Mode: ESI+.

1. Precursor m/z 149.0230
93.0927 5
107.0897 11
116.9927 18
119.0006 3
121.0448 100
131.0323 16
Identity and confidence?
Ion formula probably C8H5O3+. A better scan would help confirm this. Some main peaks are unassigned, so the spectrum may be mixed. RT 7.6 min.

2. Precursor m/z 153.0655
83.1046 5
93.0473 11
95.0593 5 C5H7N2+
97.0564 6
108.0334 2
109.0564 7
110.1299 3
111.1043 11
121.0278 5
123.1630 2
125.0714 61 C6H9N2O+
135.0978 58
136.0409 100 C7H6NO2+
What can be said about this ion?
Tentatively N1-Methyl-4-pyridone-3-carboxamide, Cn1ccc(=O)c(C(N)=O)c1 (C7H8N2O2, [M+H]+). RT 7.6 min.
Chance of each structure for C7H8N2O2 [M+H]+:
56% N1-Methyl-4-pyridone-3-carboxamide, Cn1ccc(=O)c(C(N)=O)c1
44% not listed

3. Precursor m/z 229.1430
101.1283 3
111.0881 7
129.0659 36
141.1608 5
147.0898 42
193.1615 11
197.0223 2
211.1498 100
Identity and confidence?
Ion formula probably C12H21O4+. A better scan would help confirm this. Some main peaks are unassigned, so the spectrum may be mixed. RT 7.6 min.

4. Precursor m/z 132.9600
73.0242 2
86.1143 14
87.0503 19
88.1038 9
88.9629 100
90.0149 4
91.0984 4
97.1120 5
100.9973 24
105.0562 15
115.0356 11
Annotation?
Reads as inorganic or metal-containing ion. A better scan would help confirm this. RT 7.6 min.

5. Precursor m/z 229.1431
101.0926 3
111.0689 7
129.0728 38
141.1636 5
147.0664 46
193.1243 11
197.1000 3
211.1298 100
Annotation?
Ion C12H21O4+, likely [M+H]+ of C12H20O4; structure open. RT 7.6 min.

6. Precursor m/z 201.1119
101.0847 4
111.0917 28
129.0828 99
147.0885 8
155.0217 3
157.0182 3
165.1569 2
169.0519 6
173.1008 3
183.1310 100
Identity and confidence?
Ion formula probably C10H17O4+. A better scan would help confirm this. Some main peaks are unassigned, so the spectrum may be mixed. RT 7.6 min.

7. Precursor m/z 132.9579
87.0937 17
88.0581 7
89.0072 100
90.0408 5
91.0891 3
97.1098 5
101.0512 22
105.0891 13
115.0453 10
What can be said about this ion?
Reads as inorganic or metal-containing ion. A better scan would help confirm this. RT 7.6 min.

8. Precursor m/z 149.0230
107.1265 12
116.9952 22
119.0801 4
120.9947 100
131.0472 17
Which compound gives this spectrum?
Ion formula probably C8H5O3+. A better scan would help confirm this. Some main peaks are unassigned, so the spectrum may be mixed. RT 7.6 min.

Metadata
Source: Homo sapiens
MS platform: LTQ Orbitrap Velos (Thermo Scientific)
Run details: material: maternal plasma
Project: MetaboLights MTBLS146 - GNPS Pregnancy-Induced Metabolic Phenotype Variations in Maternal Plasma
